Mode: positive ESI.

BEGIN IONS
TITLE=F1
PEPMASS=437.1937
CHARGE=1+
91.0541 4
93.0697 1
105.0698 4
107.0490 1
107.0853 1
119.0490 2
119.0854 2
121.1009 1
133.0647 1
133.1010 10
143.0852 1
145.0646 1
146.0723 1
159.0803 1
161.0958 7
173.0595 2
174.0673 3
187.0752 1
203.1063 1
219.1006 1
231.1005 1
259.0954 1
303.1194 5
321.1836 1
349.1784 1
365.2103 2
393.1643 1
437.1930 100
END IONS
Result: Best ion formula, uncertain: C26H29O6+. Possibly formed in the source. Observed at 5.7 min.

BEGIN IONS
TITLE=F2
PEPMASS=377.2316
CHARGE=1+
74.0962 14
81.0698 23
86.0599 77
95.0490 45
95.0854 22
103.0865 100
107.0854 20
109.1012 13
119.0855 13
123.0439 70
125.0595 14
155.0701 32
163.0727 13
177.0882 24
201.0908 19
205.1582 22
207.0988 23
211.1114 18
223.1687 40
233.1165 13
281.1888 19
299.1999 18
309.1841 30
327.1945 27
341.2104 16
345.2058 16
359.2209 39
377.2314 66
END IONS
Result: Mass differences fit H2O to 359.2209, CH4O to 345.2058, 2 H2O to 341.2104. Fragment formulas: 223.1687 C14H23O2+, 123.0439 C7H7O2+, 95.0490 C6H7O+. C22H33O5+; most likely C22H32O5 as [M+H]+. No structure assigned. Observed at 5.7 min.

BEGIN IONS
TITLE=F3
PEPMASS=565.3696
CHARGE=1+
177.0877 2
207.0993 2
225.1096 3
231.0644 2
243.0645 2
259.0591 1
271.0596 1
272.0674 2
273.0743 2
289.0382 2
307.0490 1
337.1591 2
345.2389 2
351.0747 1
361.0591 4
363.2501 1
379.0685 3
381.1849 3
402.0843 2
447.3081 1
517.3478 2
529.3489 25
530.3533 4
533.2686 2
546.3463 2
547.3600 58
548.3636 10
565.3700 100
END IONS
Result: Mass differences fit H2O to 547.3600, 2 H2O to 529.3489. Assigned ions: 547.3600 C30H52NaO7+, 225.1096 C10H18NaO4+. C30H54NaO8+; most likely C30H54O8 as [M+Na]+. No structure assigned. Observed at 5.7 min.

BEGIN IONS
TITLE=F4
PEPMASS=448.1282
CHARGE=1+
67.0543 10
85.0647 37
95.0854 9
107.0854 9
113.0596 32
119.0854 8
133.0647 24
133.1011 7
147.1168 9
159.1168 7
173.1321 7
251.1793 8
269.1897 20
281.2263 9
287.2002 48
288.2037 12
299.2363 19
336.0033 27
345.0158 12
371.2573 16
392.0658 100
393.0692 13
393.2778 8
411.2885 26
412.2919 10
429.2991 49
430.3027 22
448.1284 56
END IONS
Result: Mass differences fit C4H8 to 392.0658. Small ions: 173.1321 C13H17+, 147.1168 C11H15+, 119.0854 C9H11+, 113.0596 C6H9O2+, 107.0854 C8H11+, 95.0854 C7H11+, 85.0647 C5H9O+, 67.0543 C5H7+. No confident formula. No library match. Observed at 5.7 min.

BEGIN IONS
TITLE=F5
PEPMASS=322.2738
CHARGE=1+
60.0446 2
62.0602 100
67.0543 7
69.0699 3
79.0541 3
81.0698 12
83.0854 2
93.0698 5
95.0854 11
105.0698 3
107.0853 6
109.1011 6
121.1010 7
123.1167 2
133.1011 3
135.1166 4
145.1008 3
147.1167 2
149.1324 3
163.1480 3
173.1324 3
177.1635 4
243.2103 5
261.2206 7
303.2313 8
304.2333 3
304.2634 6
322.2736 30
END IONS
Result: Fragment formulas: 261.2206 C18H29O+, 121.1010 C9H13+, 95.0854 C7H11+, 81.0698 C6H9+, 67.0543 C5H7+, 62.0602 C2H8NO+. Tentatively the lipid NAE 18:3 (C20H35NO2, [M+H]+). Observed at 5.7 min.

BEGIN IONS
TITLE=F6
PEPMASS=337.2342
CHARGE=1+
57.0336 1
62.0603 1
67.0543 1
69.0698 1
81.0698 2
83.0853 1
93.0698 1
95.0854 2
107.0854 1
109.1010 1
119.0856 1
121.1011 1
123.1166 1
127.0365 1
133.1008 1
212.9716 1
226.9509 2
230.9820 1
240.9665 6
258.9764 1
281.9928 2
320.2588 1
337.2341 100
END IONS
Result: Peaks explained: 95.0854 C7H11+, 81.0698 C6H9+. Best ion formula, uncertain: C18H34NaO4+. Observed at 5.7 min.

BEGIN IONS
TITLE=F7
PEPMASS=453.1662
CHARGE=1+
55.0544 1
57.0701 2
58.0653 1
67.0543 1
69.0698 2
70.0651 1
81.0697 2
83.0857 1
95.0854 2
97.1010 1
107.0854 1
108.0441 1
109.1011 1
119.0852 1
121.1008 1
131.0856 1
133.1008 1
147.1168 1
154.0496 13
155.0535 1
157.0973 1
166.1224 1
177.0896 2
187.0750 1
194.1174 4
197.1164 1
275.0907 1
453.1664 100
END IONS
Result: Best ion formula, uncertain: C24H30KO6+. This scan alone may not settle the call. Observed at 5.7 min.

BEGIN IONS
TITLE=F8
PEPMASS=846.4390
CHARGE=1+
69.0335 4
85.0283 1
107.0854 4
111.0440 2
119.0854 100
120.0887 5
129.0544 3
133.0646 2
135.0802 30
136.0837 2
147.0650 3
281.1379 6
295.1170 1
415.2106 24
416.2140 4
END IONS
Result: [2M+NH4]+ of C24H30O6; a weak lead is Dimethyldibenzylidene sorbitol, Cc1ccc(C2OC3COC(c4ccc(C)c(C)c4)OC3C(C(O)CO)O2)cc1C or something close to it. Another ion of the same compound would help confirm this. Observed at 5.8 min.

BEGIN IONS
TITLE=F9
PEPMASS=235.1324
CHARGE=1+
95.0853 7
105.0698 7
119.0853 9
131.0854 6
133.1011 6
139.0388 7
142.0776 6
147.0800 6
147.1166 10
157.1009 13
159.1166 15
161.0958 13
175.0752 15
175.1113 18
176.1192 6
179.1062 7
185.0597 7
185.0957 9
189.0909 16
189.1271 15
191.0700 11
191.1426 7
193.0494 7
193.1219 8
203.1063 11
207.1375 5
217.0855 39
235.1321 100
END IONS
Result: Mass differences fit CH4O to 203.1063, CH2O2 to 189.1271, C2H6O to 189.0909, C2H4O2 to 175.1113. Fragments: 189.0909 C12H13O2+, 175.1113 C12H15O+, 175.0752 C11H11O2+. Ion formula C14H19O3+; adduct and structure open. Likely class: Pyrans. Observed at 5.8 min.
Structure candidates for C14H18O3 [M+H]+, most likely first: 11% Phomenin B, CC=C(C)C=C(C)c1cc(OC)c(C)c(=O)o1; 7% CC=C(C)C=C(C)c1oc(=O)cc(OC)c1C; 82% none of these

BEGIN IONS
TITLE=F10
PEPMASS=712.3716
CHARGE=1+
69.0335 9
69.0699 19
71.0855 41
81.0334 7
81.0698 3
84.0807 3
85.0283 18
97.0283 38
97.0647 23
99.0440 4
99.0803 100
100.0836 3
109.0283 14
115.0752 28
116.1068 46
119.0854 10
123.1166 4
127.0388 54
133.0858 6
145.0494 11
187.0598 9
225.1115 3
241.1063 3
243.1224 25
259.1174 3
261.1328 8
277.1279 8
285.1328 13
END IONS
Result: Assigned ions: 243.1224 C12H19O5+, 127.0388 C6H7O3+, 115.0752 C6H11O2+, 99.0803 C6H11O+, 97.0283 C5H5O2+, 71.0855 C5H11+. Best ion formula, uncertain: C32H58NO16+. Observed at 5.8 min.

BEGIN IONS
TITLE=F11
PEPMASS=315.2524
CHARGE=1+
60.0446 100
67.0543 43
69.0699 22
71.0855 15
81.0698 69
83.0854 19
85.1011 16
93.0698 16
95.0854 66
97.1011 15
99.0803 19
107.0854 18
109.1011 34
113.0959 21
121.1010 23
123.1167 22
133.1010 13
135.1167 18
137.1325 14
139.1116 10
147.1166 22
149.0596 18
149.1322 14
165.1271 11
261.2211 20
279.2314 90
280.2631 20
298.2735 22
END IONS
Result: Mass differences fit 2 H2O to 279.2314, 3 H2O to 261.2211. Main product ions: 279.2314 C18H31O2+, 95.0854 C7H11+, 81.0698 C6H9+, 67.0543 C5H7+. Ion formula C18H35O4+; adduct and structure open. Observed at 5.8 min.

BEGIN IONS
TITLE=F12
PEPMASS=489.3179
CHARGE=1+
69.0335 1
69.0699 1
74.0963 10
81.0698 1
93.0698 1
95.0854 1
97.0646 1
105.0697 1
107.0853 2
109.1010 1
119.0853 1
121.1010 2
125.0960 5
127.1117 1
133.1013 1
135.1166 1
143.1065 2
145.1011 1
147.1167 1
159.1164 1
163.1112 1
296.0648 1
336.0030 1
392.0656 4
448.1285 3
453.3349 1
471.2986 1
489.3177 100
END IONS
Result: C27H46NaO6+; most likely C27H46O6 as [M+Na]+. No structure assigned. Another ion of the same compound would help confirm this. Observed at 5.8 min.

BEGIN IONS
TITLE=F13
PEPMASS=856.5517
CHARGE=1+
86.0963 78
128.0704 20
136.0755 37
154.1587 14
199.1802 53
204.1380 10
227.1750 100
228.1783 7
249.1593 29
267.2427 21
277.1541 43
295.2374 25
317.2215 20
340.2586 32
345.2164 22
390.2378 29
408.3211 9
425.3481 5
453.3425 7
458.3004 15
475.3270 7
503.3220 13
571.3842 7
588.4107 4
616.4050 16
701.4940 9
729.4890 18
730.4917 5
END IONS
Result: Small ions: 154.1587 C10H20N+, 136.0755 C8H10NO+, 128.0704 C6H10NO2+, 86.0963 C5H12N+. No confident formula. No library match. Observed at 5.8 min.

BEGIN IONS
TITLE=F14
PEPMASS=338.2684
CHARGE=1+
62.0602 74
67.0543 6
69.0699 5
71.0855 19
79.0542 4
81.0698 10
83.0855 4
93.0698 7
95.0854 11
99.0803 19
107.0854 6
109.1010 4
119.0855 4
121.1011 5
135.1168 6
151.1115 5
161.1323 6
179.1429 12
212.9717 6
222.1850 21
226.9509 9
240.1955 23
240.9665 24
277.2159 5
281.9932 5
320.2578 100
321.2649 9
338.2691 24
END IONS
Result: Mass differences fit H2O to 320.2578. Fragment formulas: 320.2578 C20H34NO2+, 240.1955 C14H26NO2+, 222.1850 C14H24NO+, 62.0602 C2H8NO+. Likely the lipid NAE 18:3;O (C20H35NO3, [M+H]+). Observed at 5.8 min.

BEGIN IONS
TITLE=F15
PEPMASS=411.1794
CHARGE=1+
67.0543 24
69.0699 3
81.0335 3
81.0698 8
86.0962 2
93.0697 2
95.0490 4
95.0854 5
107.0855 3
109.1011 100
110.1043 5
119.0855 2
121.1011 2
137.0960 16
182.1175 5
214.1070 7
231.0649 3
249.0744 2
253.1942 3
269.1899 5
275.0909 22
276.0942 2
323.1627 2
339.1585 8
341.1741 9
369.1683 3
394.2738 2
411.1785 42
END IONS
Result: Assigned ions: 109.1011 C8H13+, 67.0543 C5H7+. Best ion formula, uncertain: C24H27O6+. Observed at 5.9 min.

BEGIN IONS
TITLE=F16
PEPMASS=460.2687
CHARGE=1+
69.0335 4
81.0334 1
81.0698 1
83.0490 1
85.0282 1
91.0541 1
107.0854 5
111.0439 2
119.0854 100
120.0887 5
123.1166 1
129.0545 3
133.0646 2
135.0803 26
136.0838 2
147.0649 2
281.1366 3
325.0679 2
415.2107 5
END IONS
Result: Best ion formula, uncertain: C26H38NO6+. This scan alone may not settle the call. Observed at 5.9 min.

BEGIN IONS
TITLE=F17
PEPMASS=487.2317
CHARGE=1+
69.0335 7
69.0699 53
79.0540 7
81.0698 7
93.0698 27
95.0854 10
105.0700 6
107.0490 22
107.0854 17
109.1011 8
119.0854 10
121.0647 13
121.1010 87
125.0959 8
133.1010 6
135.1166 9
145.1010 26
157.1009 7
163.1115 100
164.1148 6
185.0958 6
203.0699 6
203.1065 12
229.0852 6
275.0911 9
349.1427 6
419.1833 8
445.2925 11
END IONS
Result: Fragment formulas: 163.1115 C11H15O+, 121.1010 C9H13+. C27H35O8+; most likely C27H34O8 as [M+H]+. No structure assigned. Observed at 5.9 min.

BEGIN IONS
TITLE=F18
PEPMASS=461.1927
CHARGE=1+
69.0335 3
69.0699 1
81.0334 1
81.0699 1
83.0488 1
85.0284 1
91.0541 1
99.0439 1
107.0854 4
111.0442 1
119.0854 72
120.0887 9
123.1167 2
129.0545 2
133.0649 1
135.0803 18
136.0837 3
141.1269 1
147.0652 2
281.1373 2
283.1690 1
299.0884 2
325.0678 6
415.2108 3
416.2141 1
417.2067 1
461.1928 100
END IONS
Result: C26H30NaO6+; most likely C26H30O6 as [M+Na]+. No structure assigned. This scan alone may not settle the call. Observed at 5.9 min.

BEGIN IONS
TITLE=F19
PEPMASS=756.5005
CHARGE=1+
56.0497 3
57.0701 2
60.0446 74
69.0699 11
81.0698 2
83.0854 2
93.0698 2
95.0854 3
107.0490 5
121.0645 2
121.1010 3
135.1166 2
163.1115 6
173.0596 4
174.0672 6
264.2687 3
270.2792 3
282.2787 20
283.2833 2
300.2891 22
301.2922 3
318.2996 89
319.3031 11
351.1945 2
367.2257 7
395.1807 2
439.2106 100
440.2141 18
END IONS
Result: Small ions: 163.1115 C11H15O+, 107.0490 C7H7O+, 69.0699 C5H9+, 60.0446 C2H6NO+. No confident formula. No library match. Observed at 5.9 min.

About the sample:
Source: Alternaria
Acquired on: Q Exactive
Material: fungal culture extract
Extract: ethyl acetate
Time: 3 weeks
Method: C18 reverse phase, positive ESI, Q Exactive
Title: Chemical and Genetic Fungal Diversity
